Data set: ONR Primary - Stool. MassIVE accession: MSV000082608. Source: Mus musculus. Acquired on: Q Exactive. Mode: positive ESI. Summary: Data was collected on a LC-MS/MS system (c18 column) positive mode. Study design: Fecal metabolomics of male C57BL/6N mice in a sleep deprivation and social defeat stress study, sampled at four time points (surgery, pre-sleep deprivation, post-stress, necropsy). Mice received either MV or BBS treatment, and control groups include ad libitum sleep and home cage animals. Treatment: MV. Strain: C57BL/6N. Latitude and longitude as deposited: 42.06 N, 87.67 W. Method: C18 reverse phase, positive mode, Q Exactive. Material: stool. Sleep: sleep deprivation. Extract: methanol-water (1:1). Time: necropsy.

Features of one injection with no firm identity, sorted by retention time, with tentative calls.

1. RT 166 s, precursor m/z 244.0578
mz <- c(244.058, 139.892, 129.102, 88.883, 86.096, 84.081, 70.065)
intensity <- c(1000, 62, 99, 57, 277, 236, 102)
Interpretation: Best ion formula, uncertain: C11H11NNaO4+. Another ion of the same compound would help confirm this.

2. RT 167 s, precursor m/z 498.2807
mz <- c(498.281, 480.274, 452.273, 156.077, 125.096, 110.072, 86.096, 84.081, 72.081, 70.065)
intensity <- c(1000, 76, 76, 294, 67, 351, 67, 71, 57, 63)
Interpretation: Best ion formula, uncertain: C24H40N3O8+. Likely class: Carboxylic acids and derivatives. A better scan would help confirm this. Estimated probability 0.76.
Peaks:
498.281: C24H40N3O8+ (precursor)
156.077: C6H10N3O2+
125.096: C8H13O+
110.072: C5H8N3+
86.096: C5H12N+
84.081: C5H10N+
72.081: C4H10N+
70.065: C4H8N+

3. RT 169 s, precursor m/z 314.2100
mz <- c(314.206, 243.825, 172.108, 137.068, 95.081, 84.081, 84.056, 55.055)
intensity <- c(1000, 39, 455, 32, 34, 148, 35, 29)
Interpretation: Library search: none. No formula scored well. By mass alone: 84.081 C5H10N+, 84.056 C3H6N3+, 55.055 C4H7+. Possible markers: 84.081 (lysine or pipecolate immonium).

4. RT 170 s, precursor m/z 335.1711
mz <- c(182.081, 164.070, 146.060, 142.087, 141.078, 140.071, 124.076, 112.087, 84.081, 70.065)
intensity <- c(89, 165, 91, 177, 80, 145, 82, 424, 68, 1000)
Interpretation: Best ion formula, uncertain: C15H28NO5S+. What was isolated is the M+1 isotope of that ion. Estimated probability 0.61.

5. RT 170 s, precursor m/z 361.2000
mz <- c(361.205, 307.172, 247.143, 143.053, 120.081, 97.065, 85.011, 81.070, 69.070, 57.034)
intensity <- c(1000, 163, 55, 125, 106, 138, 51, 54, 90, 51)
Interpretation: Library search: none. No formula scored well. By mass alone: 120.081 C8H10N+, 97.065 C6H9O+, 81.070 C6H9+, 69.070 C5H9+, 57.034 C3H5O+. Possible markers: 120.081 (phenylalanine immonium).

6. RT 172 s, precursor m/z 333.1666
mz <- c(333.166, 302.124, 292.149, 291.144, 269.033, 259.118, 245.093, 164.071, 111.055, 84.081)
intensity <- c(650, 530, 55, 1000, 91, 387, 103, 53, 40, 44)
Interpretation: Best ion formula, uncertain: C15H21N6O3+. A better scan would help confirm this. Estimated probability 0.69.
Peaks:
333.166: C15H21N6O3+ (precursor)
302.124: C14H16N5O3+ loss of CH5N
291.144: C14H19N4O3+ loss of CH2N2
259.118: C13H15N4O2+ loss of C2H6N2O
245.093: C13H13N2O3+ loss of C2H8N4
164.071: C9H10NO2+
84.081: C5H10N+

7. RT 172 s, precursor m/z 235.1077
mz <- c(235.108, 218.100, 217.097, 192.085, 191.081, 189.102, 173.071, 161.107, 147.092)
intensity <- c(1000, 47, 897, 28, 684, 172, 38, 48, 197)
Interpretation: Tentatively 4-(2-hydroxyethyl)-6,7-dimethyl-1H-quinoxaline-2,3-dione, Cc1cc2[nH]c(=O)c(=O)n(CCO)c2cc1C (C12H14N2O3, [M+H]+). Estimated probability 0.56.
Possible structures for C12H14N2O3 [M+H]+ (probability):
0.56 4-(2-hydroxyethyl)-6,7-dimethyl-1H-quinoxaline-2,3-dione, Cc1cc2[nH]c(=O)c(=O)n(CCO)c2cc1C
0.44 something else
Peaks:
235.108: C12H15N2O3+ (precursor)
217.097: C12H13N2O2+ loss of H2O
191.081: C10H11N2O2+ loss of C2H4O
189.102: C11H13N2O+ loss of CH2O2
173.071: C10H9N2O+ loss of C2H6O2
161.107: C10H13N2+ loss of C2H2O3
147.092: C9H11N2+ loss of C3H4O3

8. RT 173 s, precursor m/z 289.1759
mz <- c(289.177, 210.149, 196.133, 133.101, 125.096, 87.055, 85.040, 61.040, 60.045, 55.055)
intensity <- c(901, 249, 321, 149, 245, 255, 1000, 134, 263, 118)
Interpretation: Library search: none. Ranked ion formulas (unconfirmed): C13H25N2O5+ 0.88. If right, neutral C13H24N2O5, [M+H]+. Assuming C13H25N2O5+: assigned ions: 210.149 C12H20NO2+, 196.133 C11H18NO2+, 133.101 C10H13+, 125.096 C8H13O+, 87.055 C3H7N2O+, 85.040 C3H5N2O+, 60.045 C2H6NO+, 55.055 C4H7+.

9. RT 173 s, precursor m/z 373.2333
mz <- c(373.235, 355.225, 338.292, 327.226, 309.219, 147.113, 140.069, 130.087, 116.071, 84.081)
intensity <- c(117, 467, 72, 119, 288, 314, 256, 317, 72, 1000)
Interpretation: C18H33N2O6+; most likely C18H32N2O6 as [M+H]+. No structure assigned. Likely class: Carboxylic acids and derivatives. Estimated probability 0.73.
Peaks:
373.235: C18H33N2O6+ (precursor)
327.226: C17H31N2O4+ loss of CH2O2
147.113: C6H15N2O2+
130.087: C6H12NO2+
116.071: C5H10NO2+
84.081: C5H10N+

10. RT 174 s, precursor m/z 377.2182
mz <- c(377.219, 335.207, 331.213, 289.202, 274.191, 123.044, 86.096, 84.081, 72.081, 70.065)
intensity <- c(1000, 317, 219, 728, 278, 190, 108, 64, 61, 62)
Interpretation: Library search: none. Ranked ion formulas (unconfirmed): C19H29N4O4+ 0.85. If right, neutral C19H28N4O4, [M+H]+. Assuming C19H29N4O4+: fragments: 335.207 C17H27N4O3+, 331.213 C18H27N4O2+, 289.202 C16H25N4O+, 274.191 C16H24N3O+, 123.044 C7H7O2+, 86.096 C5H12N+, 84.081 C5H10N+, 72.081 C4H10N+, 70.065 C4H8N+. Mass differences fit C2H2O to 335.207, CH2O2 to 331.213.

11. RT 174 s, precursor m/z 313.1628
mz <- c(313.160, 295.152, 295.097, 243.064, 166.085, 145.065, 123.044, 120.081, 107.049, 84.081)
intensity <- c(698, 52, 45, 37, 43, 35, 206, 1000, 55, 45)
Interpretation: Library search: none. No formula scored well. By mass alone: 123.044 C7H7O2+, 120.081 C8H10N+, 107.049 C7H7O+. Possible markers: 120.081 (phenylalanine immonium).

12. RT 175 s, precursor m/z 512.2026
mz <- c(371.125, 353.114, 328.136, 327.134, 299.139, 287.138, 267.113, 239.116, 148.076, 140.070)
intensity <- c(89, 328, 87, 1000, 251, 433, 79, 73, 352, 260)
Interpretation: Best ion formula, uncertain: C26H30N3O8+. Estimated probability 0.75.
Peaks:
371.125: C19H19N2O6+
353.114: C19H17N2O5+
327.134: C18H19N2O4+
299.139: C17H19N2O3+
287.138: C16H19N2O3+
267.113: C16H15N2O2+
148.076: C9H10NO+
140.070: C7H10NO2+

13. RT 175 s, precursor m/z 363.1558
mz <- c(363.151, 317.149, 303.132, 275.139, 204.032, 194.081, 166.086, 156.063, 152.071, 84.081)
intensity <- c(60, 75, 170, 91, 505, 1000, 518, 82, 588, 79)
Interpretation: Best ion formula, uncertain: C18H23N2O6+. Estimated probability 0.50.
Peaks:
363.151: C18H23N2O6+ (precursor)
317.149: C17H21N2O4+ loss of CH2O2
275.139: C15H19N2O3+ loss of C3H4O3
194.081: C10H12NO3+
166.086: C9H12NO2+
152.071: C8H10NO2+
84.081: C5H10N+

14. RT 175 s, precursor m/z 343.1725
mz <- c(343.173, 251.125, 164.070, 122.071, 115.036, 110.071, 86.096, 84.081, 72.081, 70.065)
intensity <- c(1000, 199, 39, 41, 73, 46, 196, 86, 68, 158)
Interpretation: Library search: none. Ranked ion formulas (unconfirmed): C13H23N6O5+ 0.09. By mass alone: 122.071 C6H8N3+, 110.071 C5H8N3+, 86.096 C5H12N+, 84.081 C5H10N+, 72.081 C4H10N+, 70.065 C4H8N+. Possible markers: 110.071 (histidine immonium), 86.096 (leucine or isoleucine immonium), 84.081 (lysine or pipecolate immonium).

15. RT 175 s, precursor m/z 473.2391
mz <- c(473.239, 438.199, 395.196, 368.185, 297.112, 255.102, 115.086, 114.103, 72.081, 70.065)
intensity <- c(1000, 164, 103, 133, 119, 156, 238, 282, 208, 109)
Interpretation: Best ion formula, uncertain: C24H33N4O6+. A better scan would help confirm this. Estimated probability 0.72.
Peaks:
473.239: C24H33N4O6+ (precursor)
395.196: C23H27N2O4+ loss of CH6N2O2
368.185: C22H26NO4+
297.112: C18H17O4+
255.102: C16H15O3+
115.086: C5H11N2O+
114.103: C5H12N3+
72.081: C4H10N+
70.065: C4H8N+

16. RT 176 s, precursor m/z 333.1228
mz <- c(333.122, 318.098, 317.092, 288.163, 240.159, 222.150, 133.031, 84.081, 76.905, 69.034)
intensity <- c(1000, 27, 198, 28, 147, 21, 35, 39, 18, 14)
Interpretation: Best ion formula, uncertain: C20H17N2O3+. A better scan would help confirm this.

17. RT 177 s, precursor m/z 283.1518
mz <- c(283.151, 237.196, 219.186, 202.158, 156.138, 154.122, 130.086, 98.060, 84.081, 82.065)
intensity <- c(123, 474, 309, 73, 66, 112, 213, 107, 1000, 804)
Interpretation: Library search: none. No formula scored well. By mass alone: 154.122 C9H16NO+, 130.086 C6H12NO2+, 98.060 C5H8NO+, 84.081 C5H10N+, 82.065 C5H8N+. Possible markers: 84.081 (lysine or pipecolate immonium).

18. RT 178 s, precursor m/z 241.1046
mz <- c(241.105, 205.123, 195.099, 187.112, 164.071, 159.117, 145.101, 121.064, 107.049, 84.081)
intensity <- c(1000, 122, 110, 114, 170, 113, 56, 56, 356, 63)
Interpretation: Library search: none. No formula scored well. Mass differences fit CH2O2 to 195.099. By mass alone: 84.081 C5H10N+. Possible markers: 84.081 (lysine or pipecolate immonium).

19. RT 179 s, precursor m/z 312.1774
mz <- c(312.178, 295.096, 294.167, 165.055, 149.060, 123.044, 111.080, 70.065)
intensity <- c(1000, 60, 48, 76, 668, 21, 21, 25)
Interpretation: Best ion formula, uncertain: C14H27NNaO5+. Another ion of the same compound would help confirm this. Estimated probability 0.79.
Peaks:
312.178: C14H27NNaO5+ (precursor)
294.167: C14H25NNaO4+ loss of H2O
165.055: C9H9O3+
149.060: C9H9O2+

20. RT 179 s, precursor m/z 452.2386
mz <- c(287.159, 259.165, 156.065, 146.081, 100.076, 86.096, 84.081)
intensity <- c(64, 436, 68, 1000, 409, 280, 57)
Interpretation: C22H34N3O7+; most likely C22H33N3O7 as [M+H]+. No structure assigned. Likely class: Carboxylic acids and derivatives. Estimated probability 0.90.
Peaks:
287.159: C13H23N2O5+
259.165: C12H23N2O4+
156.065: C7H10NO3+
146.081: C6H12NO3+
100.076: C5H10NO+
86.096: C5H12N+
84.081: C5H10N+

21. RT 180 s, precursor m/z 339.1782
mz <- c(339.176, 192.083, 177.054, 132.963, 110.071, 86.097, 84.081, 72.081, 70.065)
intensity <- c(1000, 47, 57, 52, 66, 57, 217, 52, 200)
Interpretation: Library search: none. Ranked ion formulas (unconfirmed): C12H28N4O5P+ 0.18. By mass alone: 110.071 C5H8N3+, 86.097 C5H12N+, 84.081 C5H10N+, 72.081 C4H10N+, 70.065 C4H8N+. Possible markers: 110.071 (histidine immonium), 86.097 (leucine or isoleucine immonium), 84.081 (lysine or pipecolate immonium).

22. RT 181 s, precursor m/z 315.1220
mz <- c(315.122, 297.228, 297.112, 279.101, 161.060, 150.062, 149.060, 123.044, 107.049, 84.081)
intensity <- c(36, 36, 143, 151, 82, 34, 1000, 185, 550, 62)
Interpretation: C18H19O5+; most likely C18H18O5 as [M+H]+. No structure assigned. Likely class: Furanoid lignans. Estimated probability 0.98.
Possible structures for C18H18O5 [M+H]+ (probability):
0.23 4-Hydroxyenterolactone, O=C1OCC(Cc2cccc(O)c2)C1Cc1ccc(O)c(O)c1
0.20 4'-Hydroxyenterolactone, O=C1OCC(Cc2ccc(O)c(O)c2)C1Cc1cccc(O)c1
0.06 5-Hydroxyenterolactone, O=C1OCC(Cc2cccc(O)c2)C1Cc1cc(O)cc(O)c1
0.05 2'-Hydroxyenterolactone, O=C1OCC(Cc2cccc(O)c2O)C1Cc1cccc(O)c1
0.46 something else
Peaks:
315.122: C18H19O5+ (precursor)
297.112: C18H17O4+ loss of H2O
279.101: C18H15O3+ loss of 2 H2O
161.060: C10H9O2+
149.060: C9H9O2+
123.044: C7H7O2+
107.049: C7H7O+

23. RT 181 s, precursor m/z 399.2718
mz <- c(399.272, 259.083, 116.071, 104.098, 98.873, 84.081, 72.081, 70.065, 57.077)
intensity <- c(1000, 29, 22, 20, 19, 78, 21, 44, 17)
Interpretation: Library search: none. No formula scored well. By mass alone: 116.071 C5H10NO2+, 84.081 C5H10N+, 72.081 C4H10N+, 70.065 C4H8N+. Possible markers: 84.081 (lysine or pipecolate immonium), 70.065 (proline immonium).

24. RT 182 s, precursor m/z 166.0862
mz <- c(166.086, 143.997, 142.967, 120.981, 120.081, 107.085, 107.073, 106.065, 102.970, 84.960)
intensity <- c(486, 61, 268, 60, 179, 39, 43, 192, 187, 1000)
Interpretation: C9H12NO2+; most likely C9H11NO2 as [M+H]+. No structure assigned. Much of the strong signal is not assigned to this ion.

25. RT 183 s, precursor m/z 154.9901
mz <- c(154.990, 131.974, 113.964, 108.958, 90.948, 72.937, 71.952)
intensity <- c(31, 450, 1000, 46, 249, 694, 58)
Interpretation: Likely inorganic or metal-containing ion. Estimated probability 0.80.

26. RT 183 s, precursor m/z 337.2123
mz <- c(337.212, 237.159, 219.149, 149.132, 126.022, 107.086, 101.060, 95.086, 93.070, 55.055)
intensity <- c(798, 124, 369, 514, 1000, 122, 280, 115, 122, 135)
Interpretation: Best ion formula, uncertain: C18H29N2O4+. A better scan would help confirm this. Estimated probability 0.71.
Peaks:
337.212: C18H29N2O4+ (precursor)
237.159: C13H21N2O2+
219.149: C13H19N2O+
149.132: C11H17+
107.086: C8H11+
101.060: C5H9O2+
95.086: C7H11+
93.070: C7H9+
55.055: C4H7+

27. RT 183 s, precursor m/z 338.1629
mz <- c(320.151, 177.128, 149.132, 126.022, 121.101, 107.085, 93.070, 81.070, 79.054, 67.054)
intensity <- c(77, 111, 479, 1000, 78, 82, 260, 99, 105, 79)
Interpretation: C14H28NO6S+; most likely C14H27NO6S as [M+H]+. No structure assigned. Estimated probability 0.73.
Peaks:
320.151: C14H26NO5S+ loss of H2O
177.128: C12H17O+
149.132: C11H17+
126.022: C2H8NO3S+
121.101: C9H13+
107.085: C8H11+
93.070: C7H9+
81.070: C6H9+
79.054: C6H7+
67.054: C5H7+

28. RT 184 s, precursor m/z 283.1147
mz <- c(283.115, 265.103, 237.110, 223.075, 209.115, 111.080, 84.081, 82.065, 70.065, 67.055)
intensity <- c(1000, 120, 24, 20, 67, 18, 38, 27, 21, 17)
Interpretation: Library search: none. No formula scored well. Mass differences fit H2O to 265.103, CH2O2 to 237.110, C2H2O3 to 209.115. By mass alone: 111.080 C7H11O+, 84.081 C5H10N+, 82.065 C5H8N+, 70.065 C4H8N+, 67.055 C5H7+. Possible markers: 84.081 (lysine or pipecolate immonium), 70.065 (proline immonium).

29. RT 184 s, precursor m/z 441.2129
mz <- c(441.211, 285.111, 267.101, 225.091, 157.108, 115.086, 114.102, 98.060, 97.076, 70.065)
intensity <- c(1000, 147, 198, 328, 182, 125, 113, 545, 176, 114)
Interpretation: C23H29N4O5+; most likely C23H28N4O5 as [M+H]+. No structure assigned. Estimated probability 0.75.
Possible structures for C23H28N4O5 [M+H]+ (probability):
0.13 N=C(N)NCCCCNC(=O)C1c2cc(CCC(=O)O)ccc2OC1c1ccc(O)cc1 (in silico)
0.03 N=C(N)NCCCCNC(=O)C1C(c2ccc(O)cc2)C(C(=O)O)C1c1ccc(O)cc1 (in silico)
0.84 something else
Peaks:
441.211: C23H29N4O5+ (precursor)
285.111: C17H17O4+
267.101: C17H15O3+
225.091: C15H13O2+
157.108: C6H13N4O+
115.086: C5H11N2O+
114.102: C5H12N3+
98.060: C5H8NO+
97.076: C5H9N2+
70.065: C4H8N+

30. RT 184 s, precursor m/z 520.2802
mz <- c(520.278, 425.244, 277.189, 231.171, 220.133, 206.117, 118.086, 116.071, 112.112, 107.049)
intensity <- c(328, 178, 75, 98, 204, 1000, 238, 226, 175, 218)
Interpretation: Best ion formula, uncertain: C30H38N3O5+. A better scan would help confirm this. Estimated probability 0.84.
Peaks:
520.278: C30H38N3O5+ (precursor)
425.244: C25H33N2O4+ loss of C5H5NO
231.171: C11H23N2O3+
220.133: C13H18NO2+
206.117: C12H16NO2+
118.086: C5H12NO2+
116.071: C5H10NO2+
112.112: C7H14N+
107.049: C7H7O+
